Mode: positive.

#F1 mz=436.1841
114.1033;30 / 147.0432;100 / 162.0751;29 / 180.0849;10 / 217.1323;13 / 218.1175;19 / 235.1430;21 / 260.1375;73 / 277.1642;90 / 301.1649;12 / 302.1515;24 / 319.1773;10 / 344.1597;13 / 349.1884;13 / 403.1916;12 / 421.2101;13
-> Formula candidates: C17H31N3O8P+, score 0.10. Observed at 65 s.

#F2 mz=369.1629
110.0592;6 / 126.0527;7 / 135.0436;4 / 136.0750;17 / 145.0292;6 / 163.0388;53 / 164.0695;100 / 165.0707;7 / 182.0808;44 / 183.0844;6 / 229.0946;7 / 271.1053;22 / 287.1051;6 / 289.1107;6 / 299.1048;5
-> Formula candidates: C15H26N2NaO7+, score 0.12. Observed at 125 s.

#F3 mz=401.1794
107.0852;8 = C8H11+ / 119.0854;5 = C9H11+ / 121.0645;11 = C8H9O+ / 123.0812;5 = C8H11O+ / 133.1010;9 = C10H13+ / 147.0787;7 / 147.1165;22 = C11H15+ / 157.1026;5 / 159.1169;14 = C12H15+ / 161.0969;7 = C11H13O+ / 163.0385;23 = C9H7O3+ / 164.0390;5 / 167.0700;6 = C9H11O3+ / 175.1113;47 = C12H15O+ / 176.1130;13 / 177.1247;7 / 193.1209;13 = C12H17O2+ / 203.1056;16 = C13H15O2+ / 221.1162;100 = C13H17O3+ / 222.1164;12 / 239.1248;7
-> Likely formula C19H28O9 ([M+H]+, ion C19H29O9+). (p = 0.78). Observed at 128 s.

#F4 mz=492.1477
124.0407;20 / 147.0433;7 = C9H7O2+ / 175.0381;11 = C10H7O3+ / 176.0432;6 / 177.0534;100 = C10H9O3+ / 207.0633;39 / 208.0680;11 / 312.1219;22 = C18H18NO4+ / 313.1249;6 / 369.1091;5
-> Likely formula C23H25NO11 ([M+H]+, ion C23H26NO11+). This scan alone may not settle the call. (p = 0.90). Observed at 149 s.
Structure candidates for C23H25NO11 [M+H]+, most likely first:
COc1cc(C=CC(=O)OCC2OC(OC(=O)c3cccnc3)C(O)C(O)C2O)cc(OC)c1O (in silico): 0.19
other: 0.81

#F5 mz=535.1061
145.1013;5 = C11H13+ / 167.0710;3 / 287.0539;100 = C15H11O6+ / 288.0564;12 / 289.0604;5 / 355.1850;5 / 357.2029;7 / 359.2163;3
-> Tentatively Luteolin 7-O-(6''-malonylglucoside), O=C(O)CC(=O)OCC1OC(Oc2cc(O)c3c(=O)cc(-c4ccc(O)c(O)c4)oc3c2)C(O)C(O)C1O or a related isomer (C24H22O14, [M+H]+). (p = 0.60). Observed at 193 s.
Structure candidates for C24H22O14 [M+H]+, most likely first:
Luteolin 7-O-(6''-malonylglucoside), O=C(O)CC(=O)OCC1OC(Oc2cc(O)c3c(=O)cc(-c4ccc(O)c(O)c4)oc3c2)C(O)C(O)C1O: 0.10
other: 0.90

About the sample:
Organism or sample type: Capsicum annuum
Mass spectrometer: maXis
Method: maXis QTOF, C18, positive mode
Material: leaf
Title: 3D Nightshade MaXis
Repository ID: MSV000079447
